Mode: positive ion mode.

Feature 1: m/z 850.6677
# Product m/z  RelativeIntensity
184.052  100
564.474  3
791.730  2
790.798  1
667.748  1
Probably PC 42:3, C50H94NO8P, as [M+H-H2O]+. Confidence 0.75. Retention time: 1376 s.

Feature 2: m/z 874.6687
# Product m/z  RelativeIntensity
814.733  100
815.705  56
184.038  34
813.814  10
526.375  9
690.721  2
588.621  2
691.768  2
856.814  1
Tentative composition C52H93NO7P+. A better scan would help confirm this. Retention time: 1378 s.

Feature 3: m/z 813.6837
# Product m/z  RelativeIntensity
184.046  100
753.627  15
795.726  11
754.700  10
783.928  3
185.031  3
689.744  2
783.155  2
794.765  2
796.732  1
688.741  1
Tentative composition C47H94N2O6P+. Some main peaks are unassigned, so the spectrum may be mixed. Retention time: 1374 s.

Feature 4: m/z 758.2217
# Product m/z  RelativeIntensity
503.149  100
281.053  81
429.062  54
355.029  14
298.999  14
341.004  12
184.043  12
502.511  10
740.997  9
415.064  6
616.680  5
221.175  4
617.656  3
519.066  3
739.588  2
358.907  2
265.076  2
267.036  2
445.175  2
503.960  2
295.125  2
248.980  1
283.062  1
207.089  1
Likely siloxane background ion. A better scan would help confirm this. Confidence 0.93. Retention time: 1376 s.

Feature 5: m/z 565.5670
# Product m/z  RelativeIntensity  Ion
310.311  100  C20H40NO+
282.280  98  C18H36NO+
299.306  30  C18H39N2O+
327.337  27  C20H43N2O+
309.327  22  C20H41N2+
281.296  21  C18H37N2+
565.567  1  C36H73N2O2+ precursor
Likely N-[2-(hexadecanoylamino)ethyl]octadecanamide, CCCCCCCCCCCCCCCCCC(=O)NCCNC(=O)CCCCCCCCCCCCCCC or a close isomer (C36H72N2O2, [M+H]+). Likely class: Fatty Acyls. Confidence 0.73. Retention time: 1374 s.
Possible structures for C36H72N2O2 [M+H]+ (probability): N-[2-(hexadecanoylamino)ethyl]octadecanamide, CCCCCCCCCCCCCCCCCC(=O)NCCNC(=O)CCCCCCCCCCCCCCC, p=0.73; not listed, p=0.27

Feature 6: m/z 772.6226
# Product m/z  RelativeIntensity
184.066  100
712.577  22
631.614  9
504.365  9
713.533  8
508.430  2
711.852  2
Tentative composition C44H87NO7P+. Retention time: 1370 s.

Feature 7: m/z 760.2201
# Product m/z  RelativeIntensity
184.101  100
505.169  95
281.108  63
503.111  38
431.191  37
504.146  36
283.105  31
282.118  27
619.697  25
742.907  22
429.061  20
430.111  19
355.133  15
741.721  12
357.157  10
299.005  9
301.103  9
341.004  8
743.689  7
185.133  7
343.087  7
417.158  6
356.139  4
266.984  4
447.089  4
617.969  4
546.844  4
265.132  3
Likely siloxane background ion. A better scan would help confirm this. Confidence 0.93. Retention time: 1377 s.

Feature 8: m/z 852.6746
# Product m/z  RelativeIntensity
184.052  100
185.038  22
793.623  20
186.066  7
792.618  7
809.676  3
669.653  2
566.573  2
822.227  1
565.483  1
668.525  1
Tentative composition C50H93NO7P+. The selected precursor is its M+2 isotope peak. Confidence 0.52. Retention time: 1379 s.

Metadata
Acquired on: LTQ Velos ETD
This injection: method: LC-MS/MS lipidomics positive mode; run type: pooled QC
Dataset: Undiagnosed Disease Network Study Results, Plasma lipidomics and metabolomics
